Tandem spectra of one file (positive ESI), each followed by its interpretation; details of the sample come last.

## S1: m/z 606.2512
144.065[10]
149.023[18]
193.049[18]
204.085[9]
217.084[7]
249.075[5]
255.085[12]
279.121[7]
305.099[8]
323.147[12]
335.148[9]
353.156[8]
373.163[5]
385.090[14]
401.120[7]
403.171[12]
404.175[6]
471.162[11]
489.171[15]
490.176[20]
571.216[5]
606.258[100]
Losses from the precursor: H2O + NH3 to 571.216. By mass alone: 144.065 C6H10NO3+. No confident formula. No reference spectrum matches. Eluted at 16.6 min.

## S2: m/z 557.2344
69.070[13] "C5H9+"
149.023[100] "C8H5O3+"
150.026[6]
181.064[4] "C13H9O+"
193.049[52] "C10H9O4+"
199.075[35] "C13H11O2+"
217.085[52] "C13H13O3+"
218.089[5]
253.107[43] "C13H17O5+"
254.110[5]
255.086[9] "C12H15O6+"
261.112[20] "C15H17O4+"
279.122[16] "C15H19O5+"
341.065[37] "C18H13O7+"
342.068[5]
385.091[62] "C20H17O8+"
386.094[10]
403.102[17] "C20H19O9+"
427.138[5] "C23H23O8+"
471.164[16] "C25H27O9+ loss of C5H10O"
557.236[7] "C30H37O10+ (precursor)"
Ion formula probably C30H37O10+. Estimated probability 0.57. Eluted at 16.6 min.

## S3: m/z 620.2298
149.023[39] "C8H5O3+"
185.059[5] "C12H9O2+"
193.049[6] "C10H9O4+"
217.085[20] "C13H13O3+"
235.096[20] "C13H15O4+"
249.075[11] "C13H13O5+"
267.085[5] "C13H15O6+"
269.065[16] "C12H13O7+"
289.142[5] "C17H21O4+"
335.148[38] "C18H23O6+"
337.127[33] "C17H21O7+"
383.111[78] "C21H19O7+"
401.122[100] "C21H21O8+"
427.138[10] "C23H23O8+"
455.169[5] "C25H27O8+"
527.189[8] "C28H31O10+ loss of C2H7NO3"
C30H38NO13+; most likely C30H34O13 as [M+NH4]+. No structure assigned. Estimated probability 0.88. Eluted at 16.7 min.

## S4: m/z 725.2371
149.023[8] "C8H5O3+"
193.049[6] "C10H9O4+"
207.064[9] "C11H11O4+"
217.085[4] "C13H13O3+"
255.083[4] "C10H16NaO6+"
257.078[8] "C13H14NaO4+"
277.068[7] "C12H14NaO6+"
295.116[5] "C15H19O6+"
373.088[25] "C17H18NaO8+"
375.140[22] "C18H24NaO7+"
443.130[4] "C21H24NaO9+"
461.140[5] "C21H26NaO10+"
471.162[16] "C23H28NaO9+"
511.151[6]
523.156[9]
541.165[5] "C26H30NaO11+"
559.214[6]
587.249[4] "C31H39O11+"
609.152[9]
609.229[5]
627.241[23]
725.238[100] "C35H42NaO15+ (precursor)"
C35H42NaO15+; most likely C35H42O15 as [M+Na]+. No structure assigned. Estimated probability 0.76. Eluted at 16.7 min.

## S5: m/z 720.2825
69.070[5] "C5H9+"
149.023[38] "C8H5O3+"
157.049[5] "C7H9O4+"
185.081[9] "C9H13O4+"
189.054[12] "C11H9O3+"
193.049[28] "C10H9O4+"
207.065[27] "C11H11O4+"
235.096[25] "C13H15O4+"
255.086[12] "C12H15O6+"
275.127[6] "C16H19O4+"
295.117[100] "C15H19O6+"
309.132[5] "C16H21O6+"
323.149[8]
341.065[6] "C18H13O7+"
355.080[5] "C19H15O7+"
385.091[10] "C20H17O8+"
391.137[61] "C20H23O8+"
393.116[5] "C19H21O9+"
443.133[9] "C23H23O9+"
471.163[5] "C25H27O9+"
499.197[5]
C35H46NO15+; most likely C35H42O15 as [M+NH4]+. No structure assigned. Estimated probability 0.80. Eluted at 16.7 min.

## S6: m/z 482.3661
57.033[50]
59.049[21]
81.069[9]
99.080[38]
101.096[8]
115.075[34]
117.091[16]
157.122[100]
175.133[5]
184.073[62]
By mass alone: 157.122 C9H17O2+, 117.091 C6H13O2+, 115.075 C6H11O2+, 101.096 C6H13O+, 99.080 C6H11O+, 81.069 C6H9+, 59.049 C3H7O+, 57.033 C3H5O+. No confident formula. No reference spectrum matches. Eluted at 16.7 min.

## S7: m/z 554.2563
113.059[22] "C6H9O2+"
149.023[8] "C8H5O3+"
185.080[7] "C9H13O4+"
217.085[10] "C13H13O3+"
235.096[12] "C13H15O4+"
249.075[13] "C13H13O5+"
253.106[4] "C13H17O5+"
267.085[6] "C13H15O6+"
321.168[11] "C18H25O5+"
322.170[7]
335.148[100] "C18H23O6+"
C27H40NO11+; most likely C27H36O11 as [M+NH4]+. No structure assigned. Estimated probability 0.89. Eluted at 16.7 min.

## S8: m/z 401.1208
69.037[5]
69.070[15] "C5H9+"
85.983[6]
116.965[5]
121.102[9] "C9H13+"
135.116[9] "C10H15+"
147.117[6] "C11H15+"
149.023[100] "C8H5O3+"
163.112[6] "C11H15O+"
177.092[7]
217.087[9]
219.818[6]
235.095[51] "C13H15O4+"
252.815[10]
328.125[6]
341.176[9]
347.147[9]
351.198[6]
355.224[7]
383.253[12]
385.006[9]
401.124[21] "C21H21O8+ (precursor)"
Ion formula probably C21H21O8+. A better scan would help confirm this. Estimated probability 0.83. Eluted at 16.8 min.

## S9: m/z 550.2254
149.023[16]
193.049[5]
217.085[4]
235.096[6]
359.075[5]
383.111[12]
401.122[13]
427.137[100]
C27H36NO11+; most likely C27H32O11 as [M+NH4]+. No structure assigned. Some main peaks are unassigned, so the spectrum may be mixed. Eluted at 16.9 min.

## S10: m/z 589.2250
69.070[11] "C5H9+"
149.023[100] "C8H5O3+"
167.033[7] "C8H7O4+"
193.049[11] "C10H9O4+"
199.075[7] "C13H11O2+"
217.085[48] "C13H13O3+"
235.096[37] "C13H15O4+"
253.106[25] "C13H17O5+"
269.065[37] "C12H13O7+"
321.169[64] "C18H25O5+"
337.127[49] "C17H21O7+"
359.076[5] "C18H15O8+"
383.111[65] "C21H19O7+"
401.122[75] "C21H21O8+"
427.137[17] "C23H23O8+"
469.183[14] "C26H29O8+"
C30H37O12+; most likely C30H36O12 as [M+H]+. No structure assigned. Estimated probability 0.81. Eluted at 17.0 min.

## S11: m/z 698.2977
59.049[7] "C3H7O+"
69.070[9] "C5H9+"
99.007[24] "C4H3O3+"
149.023[46] "C8H5O3+"
157.049[100] "C7H9O4+"
158.081[10] "C7H12NO3+"
185.081[21] "C9H13O4+"
189.054[12] "C11H9O3+"
193.050[8] "C10H9O4+"
207.065[73] "C11H11O4+"
217.085[9] "C13H13O3+"
218.102[11] "C9H16NO5+"
235.095[53] "C13H15O4+"
275.126[20] "C16H19O4+"
293.138[33] "C16H21O5+"
323.148[44] "C17H23O6+"
341.123[6] "C16H21O8+"
351.179[68] "C19H27O6+"
377.120[6]
391.138[99] "C20H23O8+"
421.150[15]
449.179[47] "C23H29O9+"
C33H48NO15+; most likely C33H44O15 as [M+NH4]+. No structure assigned. Estimated probability 0.82. Eluted at 17.1 min.

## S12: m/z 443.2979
57.070[29] "C4H9+"
71.085[100] "C5H11+"
109.028[6] "C6H5O2+"
113.132[14] "C8H17+"
123.116[17] "C9H15+"
127.039[18] "C6H7O3+"
141.127[14] "C9H17O+"
149.023[10] "C8H5O3+"
285.169[6] "C15H25O5+"
Ion formula probably C24H43O7+. Estimated probability 0.78. Eluted at 17.1 min.

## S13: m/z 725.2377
129.052[5] "C4H10NaO3+"
149.023[4] "C8H5O3+"
193.049[4] "C10H9O4+"
227.052[85] "C8H12NaO6+"
257.078[7] "C13H14NaO4+"
277.067[7] "C12H14NaO6+"
325.125[50] "C14H22NaO7+"
375.067[20] "C16H16NaO9+"
375.139[16] "C18H24NaO7+"
471.162[5]
473.142[4] "C24H25O10+"
511.157[5]
521.176[21] "C27H30NaO9+"
609.231[7] "C33H37O11+"
725.238[100] "C35H42NaO15+ (precursor)"
C35H42NaO15+; most likely C35H42O15 as [M+Na]+. No structure assigned. Estimated probability 0.84. Eluted at 17.2 min.

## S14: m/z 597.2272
107.085[1] "C8H11+"
119.086[1] "C9H11+"
121.101[1] "C9H13+"
133.101[1] "C10H13+"
147.117[1] "C11H15+"
149.023[5] "C8H5O3+"
167.106[2] "C10H15O2+"
180.133[1]
189.053[1] "C11H9O3+"
193.050[1]
207.065[4] "C11H11O4+"
235.096[1] "C13H15O4+"
293.138[5] "C16H21O5+"
333.092[4] "C15H18NaO7+"
354.834[1]
367.227[1] "C24H31O3+"
373.164[1] "C21H25O6+"
431.169[4] "C23H27O8+"
481.145[14] "C24H26NaO9+"
539.188[10]
579.321[1]
597.229[100] "C30H38NaO11+ (precursor)"
Ion formula probably C30H38NaO11+. Estimated probability 0.59. Eluted at 17.2 min.

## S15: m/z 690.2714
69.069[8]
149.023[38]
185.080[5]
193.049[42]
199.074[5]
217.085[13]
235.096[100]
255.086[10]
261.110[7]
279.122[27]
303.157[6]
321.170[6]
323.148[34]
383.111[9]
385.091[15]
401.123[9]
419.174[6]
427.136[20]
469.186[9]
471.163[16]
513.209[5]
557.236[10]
Candidate ion formulas, none certain: C34H44NO14+ (100% of fragment height). If C34H44NO14+: main product ions: 557.236 C30H37O10+, 513.209 C28H33O9+, 471.163 C25H27O9+, 469.186 C26H29O8+, 427.136 C23H23O8+, 419.174 C15H31O13+, 401.123 C21H21O8+, 385.091 C20H17O8+, 383.111 C21H19O7+, 323.148 C17H23O6+, 321.170 C18H25O5+, 303.157 C18H23O4+, 279.122 C15H19O5+, 261.110 C15H17O4+, 255.086 C12H15O6+, 235.096 C13H15O4+, 217.085 C13H13O3+, 199.074 C13H11O2+, 193.049 C10H9O4+, 185.080 C9H13O4+, 149.023 C8H5O3+, 69.069 C5H9+. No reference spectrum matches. Eluted at 17.3 min.

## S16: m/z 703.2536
149.023[31] "C8H5O3+"
189.054[9] "C11H9O3+"
193.049[17] "C10H9O4+"
207.064[12] "C11H11O4+"
237.073[13] "C10H14NaO5+"
255.083[99] "C10H16NaO6+"
295.117[19] "C15H19O6+"
323.145[10] "C15H24NaO6+"
353.083[57] "C14H18NaO9+"
353.156[35] "C16H26NaO7+"
373.159[8]
377.123[8] "C19H21O8+"
385.089[8] "C18H18NaO8+"
391.135[30] "C18H24NaO8+"
451.155[10] "C20H28NaO10+"
471.161[22] "C23H28NaO9+"
489.172[48]
501.169[10]
559.142[9]
587.173[35] "C27H32NaO13+"
587.245[11]
703.254[100] "C33H44NaO15+ (precursor)"
C33H44NaO15+; most likely C33H44O15 as [M+Na]+. No structure assigned. Estimated probability 0.77. Eluted at 17.3 min.

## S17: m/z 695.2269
149.023[8] "C8H5O3+"
171.005[3]
193.049[6] "C10H9O4+"
199.076[2] "C13H11O2+"
207.064[6] "C11H11O4+"
217.086[4] "C13H13O3+"
219.116[6] "C17H15+"
235.095[9] "C13H15O4+"
257.078[33] "C13H14NaO4+"
293.137[2] "C16H21O5+"
323.148[9] "C17H23O6+"
363.141[3] "C17H24NaO7+"
373.092[5] "C19H17O8+"
385.093[4] "C11H22NaO13+"
427.138[3] "C23H23O8+"
461.141[4]
471.165[4]
511.159[5] "C27H27O10+"
557.236[7] "C30H37O10+"
579.219[4]
597.230[37]
695.228[100] "C34H40NaO14+ (precursor)"
C34H40NaO14+; most likely C34H40O14 as [M+Na]+. No structure assigned. Estimated probability 0.84. Eluted at 17.3 min.

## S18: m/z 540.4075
57.033[48] "C3H5O+"
59.049[22] "C3H7O+"
81.070[10] "C6H9+"
97.065[5] "C6H9O+"
99.080[38] "C6H11O+"
101.096[7] "C6H13O+"
104.107[9]
115.075[37] "C6H11O2+"
117.091[17] "C6H13O2+"
149.023[5] "C8H5O3+"
157.122[100] "C9H17O2+"
184.073[7]
215.164[5] "C12H23O3+"
C27H58NO9+; most likely C27H54O9 as [M+NH4]+. No structure assigned. Likely class: Organooxygen compounds. Estimated probability 0.88. Eluted at 17.3 min.
Candidates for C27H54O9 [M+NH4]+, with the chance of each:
C=CCOCC(C)OCC(C)OCC(C)OCC(C)OCC(C)OCC(C)OCC(C)OCC(C)O (in silico) (0.19)
C=CCOC(C)COC(C)COC(C)COC(C)COC(C)COC(C)COC(C)COC(C)CO (in silico) (0.03)
none of these (0.78)

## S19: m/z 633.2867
69.070[8] "C5H9+"
99.008[7] "C4H3O3+"
149.023[92] "C8H5O3+"
157.049[9] "C7H9O4+"
185.080[6] "C9H13O4+"
189.054[27] "C11H9O3+"
207.064[76] "C11H11O4+"
217.084[10]
235.095[20] "C13H15O4+"
253.106[19] "C13H17O5+"
275.127[11] "C16H19O4+"
293.137[100] "C16H21O5+"
323.148[37] "C17H23O6+"
355.081[13] "C19H15O7+"
383.108[7]
391.137[41] "C20H23O8+"
413.122[13] "C22H21O8+"
441.155[10]
442.157[7]
499.200[11]
623.114[7]
633.281[22] "C33H45O12+ (precursor)"
C33H45O12+; most likely C33H44O12 as [M+H]+. No structure assigned. Estimated probability 0.85. Eluted at 17.3 min.

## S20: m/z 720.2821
99.007[22] "C4H3O3+"
149.023[78] "C8H5O3+"
157.049[100] "C7H9O4+"
189.054[16] "C11H9O3+"
193.049[81] "C10H9O4+"
199.074[13] "C13H11O2+"
207.065[44] "C11H11O4+"
217.086[25] "C13H13O3+"
235.096[23] "C13H15O4+"
255.085[20] "C12H15O6+"
275.126[11] "C16H19O4+"
293.138[12] "C16H21O5+"
295.116[51] "C15H19O6+"
323.148[42] "C17H23O6+"
341.064[12] "C18H13O7+"
385.090[51] "C20H17O8+"
391.138[37] "C20H23O8+"
403.099[14]
427.137[27] "C23H23O8+"
441.152[17] "C24H25O8+"
471.163[41] "C25H27O9+"
529.205[33] "C28H33O10+"
C35H46NO15+; most likely C35H42O15 as [M+NH4]+. No structure assigned. Estimated probability 0.79. Eluted at 17.3 min.

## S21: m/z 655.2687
69.070[3] "C5H9+"
149.023[19] "C8H5O3+"
189.054[2] "C11H9O3+"
193.049[16] "C10H9O4+"
199.075[3] "C13H11O2+"
207.064[4] "C11H11O4+"
217.085[7] "C13H13O3+"
235.096[4] "C13H15O4+"
261.112[2] "C15H17O4+"
305.098[7] "C14H18NaO6+"
341.065[3] "C18H13O7+"
359.078[2]
373.163[2] "C21H25O6+"
385.093[2]
401.123[1] "C21H21O8+"
403.171[8] "C20H28NaO7+"
427.136[11]
471.166[2]
539.186[22] "C27H32NaO10+"
569.197[4] "C28H34NaO11+ loss of C5H10O"
644.997[1]
655.270[100] "C33H44NaO12+ (precursor)"
Ion formula probably C33H44NaO12+. Estimated probability 0.65. Eluted at 17.4 min.

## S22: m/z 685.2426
149.023[15] "C8H5O3+"
157.049[6] "C7H9O4+"
189.054[7] "C11H9O3+"
207.065[12] "C11H11O4+"
247.097[4]
305.064[66] "C15H13O7+"
305.100[22]
403.137[100] "C21H23O8+"
403.174[37] "C22H27O7+"
404.139[5]
406.159[4]
431.170[5] "C23H27O8+"
541.173[6]
569.156[29]
685.241[77] "C33H42NaO14+ (precursor)"
C33H42NaO14+; most likely C33H42O14 as [M+Na]+. No structure assigned. Estimated probability 0.83. Eluted at 17.7 min.

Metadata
Source given for the study: environmental samples
Acquired on: LTQ Orbitrap Elite
Run details: material: bulk seawater dissolved organic matter; extract: solid phase extraction, PPL 200 mg
Title: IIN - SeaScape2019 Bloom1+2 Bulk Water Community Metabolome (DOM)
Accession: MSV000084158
